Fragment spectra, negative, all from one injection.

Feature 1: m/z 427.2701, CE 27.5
strong (>30%): 59.0138 [C2H3O2-]
weak (<5%): 293.2134 105.5154 100.2262
Call: Likely formula C23H40O7 ([M-H]-, ion C23H39O7-).
Possible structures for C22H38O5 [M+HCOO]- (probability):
- CCCCCCCCCCCCCC=C1CC(CO)(COC(C)=O)OC1=O: 0.10
- other: 0.90

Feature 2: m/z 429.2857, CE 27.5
strong (>30%): 59.0138 [C2H3O2-]
medium (5-30%): 295.2283 [C18H31O3-]
Call: Ion formula probably C23H41O7-.

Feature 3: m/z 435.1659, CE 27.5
strong (>30%): 435.1655 [precursor] 239.0923 [C12H15O5-] 225.0768 [C11H13O5-] 224.0689 [C11H12O5-•] 166.0634 [C9H10O3-•] 165.0554 [C9H9O3-] 59.0138 [C2H3O2-]
medium (5-30%): 209.0456 [C10H9O5-] 189.1286 [C13H17O-] 181.0506 [C9H9O4-] 180.0425 165.0189 [C8H5O4-] 151.0399 [C8H7O3-] 73.0294 [C3H5O2-]
Call: Likely formula C22H28O9 ([M-H]-, ion C22H27O9-).

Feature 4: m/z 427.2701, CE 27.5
strong (>30%): 59.0138 [C2H3O2-]
weak (<5%): 276.1230 230.0472 82.8756 64.0386
Call: Likely formula C23H40O7 ([M-H]-, ion C23H39O7-).
Possible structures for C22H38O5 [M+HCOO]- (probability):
- CCCCCCCCCCCCCC=C1CC(CO)(COC(C)=O)OC1=O: 0.10
- CC(=O)OCC(=CCCC(C)=CCO)CCCC(C)C(O)C=CC(C)(C)O: 0.03
- other: 0.87

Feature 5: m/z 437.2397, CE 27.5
strong (>30%): 59.0138 [C2H3O2-]
medium (5-30%): 377.2180 [C18H33O8- (loss of C2H4O2)]
Call: Ion formula probably C20H37O10-.

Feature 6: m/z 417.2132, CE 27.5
strong (>30%): 59.0138 [C2H3O2-]
Call: Ion formula probably C20H33O9-.

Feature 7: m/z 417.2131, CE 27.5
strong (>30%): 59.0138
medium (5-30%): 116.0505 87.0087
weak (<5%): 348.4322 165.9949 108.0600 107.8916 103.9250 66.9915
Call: Fragments with one fitting formula: 116.0505 C8H6N-, 87.0087 C3H3O3-, 59.0138 C2H3O2-. Formula: undetermined. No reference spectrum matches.

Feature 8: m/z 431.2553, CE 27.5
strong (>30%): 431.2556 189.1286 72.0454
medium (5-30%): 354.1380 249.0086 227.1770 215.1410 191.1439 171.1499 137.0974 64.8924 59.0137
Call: Tentative formulas, best first: C24H35N2O5- (score 0.83, explains 73%). The first would be C24H36N2O5 as [M-H]-. Under C24H35N2O5-: main product ions: 227.1770 C12H23N2O2-, 215.1410 C10H19N2O3-, 191.1439 C13H19O-, 189.1286 C13H17O-, 171.1499 C9H19N2O-, 137.0974 C9H13O-, 72.0454 C3H6NO-, 59.0137 C2H3O2-. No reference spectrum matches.

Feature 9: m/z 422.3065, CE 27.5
strong (>30%): 422.3065 [precursor] 246.1861 [C16H24NO-] 163.1127 [C11H15O-]
weak (<5%): 246.1608
Call: Ion formula probably C28H40NO2-.

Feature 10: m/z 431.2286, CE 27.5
strong (>30%): 431.2272 [precursor] 187.0973 [C9H15O4-] 125.0968 [C8H13O-]
medium (5-30%): 373.9008 59.0137 [C2H3O2-]
Call: Ion formula probably C21H35O9-.

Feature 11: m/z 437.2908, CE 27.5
strong (>30%): 59.0138 [C2H3O2-]
medium (5-30%): 116.9283
Call: Ion formula probably C25H41O6-.
Possible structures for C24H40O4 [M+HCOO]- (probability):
- C=CC(C)(CCC1C(C)(OC(C)=O)CCC2C(C)(C)CCCC21C)OC(C)=O: 0.11
- other: 0.89

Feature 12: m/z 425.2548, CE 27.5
strong (>30%): 59.0138 [C2H3O2-]
medium (5-30%): 283.9724 116.9288 99.9258
Call: Likely formula C22H36O5 ([M+HCOO]-, ion C23H37O7-).
Possible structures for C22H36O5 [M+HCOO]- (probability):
- aphidicolin-17-monoacetate, CC(=O)OCC1(O)CCC23CC1CC2CCC1C(C)(CO)C(O)CCC13C: 0.15
- other: 0.85

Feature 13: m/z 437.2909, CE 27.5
strong (>30%): 437.2904 [precursor] 279.2329 [C18H31O2-] 83.0137 [C4H3O2-]
medium (5-30%): 157.0503 [C7H9O4-] 116.9281
weak (<5%): 416.8032 389.8051 279.2042 175.0619 110.0664 101.0244 78.9217 57.0344 56.0164
Call: Ion formula probably C25H41O6-.

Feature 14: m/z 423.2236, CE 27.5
strong (>30%): 423.2236 [precursor] 291.1813 [C14H27O6-] 101.0242 [C4H5O3-] 85.0293 [C4H5O2-] 71.0137 [C3H3O2-]
medium (5-30%): 161.0457 [C6H9O5-] 113.0240 [C5H5O3-] 99.0086 [C4H3O3-] 89.0242 [C3H5O3-] 83.0139 [C4H3O2-] 73.0294 [C3H5O2-] 59.0138 [C2H3O2-]
weak (<5%): 315.2112 97.0294
Call: [M-H]- of C19H36O10; a weak lead is CCCCCCCCOC1OC(COC2OCC(O)C(O)C2O)C(O)C(O)C1O or something close to it.

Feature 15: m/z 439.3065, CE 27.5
strong (>30%): 59.0138 [C2H3O2-]
Call: Likely formula C25H44O6 ([M-H]-, ion C25H43O6-).

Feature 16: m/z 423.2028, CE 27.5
strong (>30%): 219.1387 [C14H19O2-] 189.1284 [C13H17O-]
medium (5-30%): 201.1280 [C14H17O-] 177.1286 [C12H17O-] 160.0889 59.0137 [C2H3O2-]
weak (<5%): 204.1154 137.0971 [C9H13O-] 135.0811 101.0243 [C4H5O3-] 83.8972 73.0294 71.0138 [C3H3O2-] 57.0345 [C3H5O-]
Call: Likely formula C22H32O8 ([M-H]-, ion C22H31O8-).

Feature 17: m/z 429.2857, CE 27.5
strong (>30%): 59.0138 [C2H3O2-]
medium (5-30%): 295.2279 [C18H31O3-]
Call: Likely formula C23H42O7 ([M-H]-, ion C23H41O7-).

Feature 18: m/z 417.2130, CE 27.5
strong (>30%): 417.2126 [precursor] 187.0976 [C9H15O4-] 173.0819 [C8H13O4-] 125.0970 [C8H13O-] 111.0814 [C7H11O-]
medium (5-30%): 181.0507 [C9H9O4-] 59.0138 [C2H3O2-]
weak (<5%): 247.1185 174.8583 166.0261 129.0924 [C7H13O2-]
Call: Ion formula probably C20H33O9-.

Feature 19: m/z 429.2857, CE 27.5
strong (>30%): 59.0138 [C2H3O2-]
medium (5-30%): 369.1526
weak (<5%): 357.2763 122.1227 52.9597 52.0425
Call: Ion formula probably C23H41O7-.

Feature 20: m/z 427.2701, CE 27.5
strong (>30%): 59.0138 [C2H3O2-]
medium (5-30%): 293.2123 [C18H29O3-]
Call: Likely formula C23H40O7 ([M-H]-, ion C23H39O7-).
Possible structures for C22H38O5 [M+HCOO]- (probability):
- CCCCCCCCCCCCCC=C1CC(CO)(COC(C)=O)OC1=O: 0.10
- other: 0.90

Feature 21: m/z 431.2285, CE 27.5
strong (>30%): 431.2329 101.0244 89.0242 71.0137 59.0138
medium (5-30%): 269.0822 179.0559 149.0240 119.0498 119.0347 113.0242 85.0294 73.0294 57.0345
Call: Tentative formulas, best first: C21H35O9- (score 0.83, explains 75%). The first would be C21H36O9 as [M-H]-. Under C21H35O9-: peaks explained: 179.0559 C6H11O6-, 149.0240 C8H5O3-, 119.0498 C8H7O-, 119.0347 C4H7O4-, 113.0242 C5H5O3-, 101.0244 C4H5O3-, 89.0242 C3H5O3-, 85.0294 C4H5O2-, 73.0294 C3H5O2-, 71.0137 C3H3O2-, 59.0138 C2H3O2-, 57.0345 C3H5O-. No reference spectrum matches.

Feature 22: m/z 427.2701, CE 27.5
strong (>30%): 59.0137 [C2H3O2-]
medium (5-30%): 287.1992 124.0179 121.4433 92.2000 57.4726 53.4418
Call: Likely formula C23H40O7 ([M-H]-, ion C23H39O7-).

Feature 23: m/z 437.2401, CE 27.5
strong (>30%): 59.0138 [C2H3O2-]
medium (5-30%): 377.2178 [C18H33O8- (loss of C2H4O2)]
weak (<5%): 101.0237 71.0136
Call: Ion formula probably C20H37O10-.

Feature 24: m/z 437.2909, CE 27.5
strong (>30%): 437.2905 [precursor] 279.2328 [C18H31O2-] 83.0137 [C4H3O2-]
medium (5-30%): 157.0493
weak (<5%): 175.0608 57.0343 55.0188
Call: Ion formula probably C25H41O6-.
Possible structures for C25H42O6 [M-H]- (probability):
- C=C(COCC(O)COC(=O)CCCCCCCC=CCC=CCCCCC)C(=O)O (in silico): 0.04
- CCCCCC=CCC=CCCCCCCCC(=O)OC(CCC(=O)O)CCC(=O)O (in silico): 0.03
- other: 0.93

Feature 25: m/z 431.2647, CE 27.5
strong (>30%): 59.0138 [C2H3O2-]
medium (5-30%): 371.2428 101.0241 [C4H5O3-]
weak (<5%): 431.2646 [precursor] 389.2549 [C20H37O7- (loss of C2H2O)] 85.0293 [C4H5O2-] 73.0295 71.0138 [C3H3O2-]
Call: Likely formula C22H40O8 ([M-H]-, ion C22H39O8-).

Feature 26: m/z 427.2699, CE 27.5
strong (>30%): 59.0138 [C2H3O2-]
medium (5-30%): 293.2128 [C18H29O3-]
weak (<5%): 367.2491
Call: Likely formula C23H40O7 ([M-H]-, ion C23H39O7-).

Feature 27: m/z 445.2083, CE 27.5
strong (>30%): 59.0138 [C2H3O2-]
medium (5-30%): 401.2181 [C20H33O8- (loss of CO2)] 359.2075 [C18H31O7- (loss of C3H2O3)] 313.1444 [C19H21O4-] 241.0876 [C15H13O3-] 216.0790 [C13H12O3-•] 215.0708 187.0763 [C12H11O2-] 101.0244 [C4H5O3-] 71.0139 [C3H3O2-]
weak (<5%): 445.2054 [precursor] 385.2225 113.0245 [C5H5O3-] 85.0293 [C4H5O2-]
Call: Likely formula C21H34O10 ([M-H]-, ion C21H33O10-).

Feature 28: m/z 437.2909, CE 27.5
strong (>30%): 59.0138 [C2H3O2-]
Call: Likely formula C25H42O6 ([M-H]-, ion C25H41O6-).
Possible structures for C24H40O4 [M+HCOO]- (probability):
- C=CC(C)(CCC1C(C)(OC(C)=O)CCC2C(C)(C)CCCC21C)OC(C)=O: 0.11
- other: 0.89

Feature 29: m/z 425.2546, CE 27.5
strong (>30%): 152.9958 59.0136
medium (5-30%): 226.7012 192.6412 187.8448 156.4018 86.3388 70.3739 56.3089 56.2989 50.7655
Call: The ion is C23H37O7-. Much of the strong signal is not assigned to this ion.

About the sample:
Organism listed for the study: Selaginella moellendorffii
Mass spectrometer: Q Exactive
Study: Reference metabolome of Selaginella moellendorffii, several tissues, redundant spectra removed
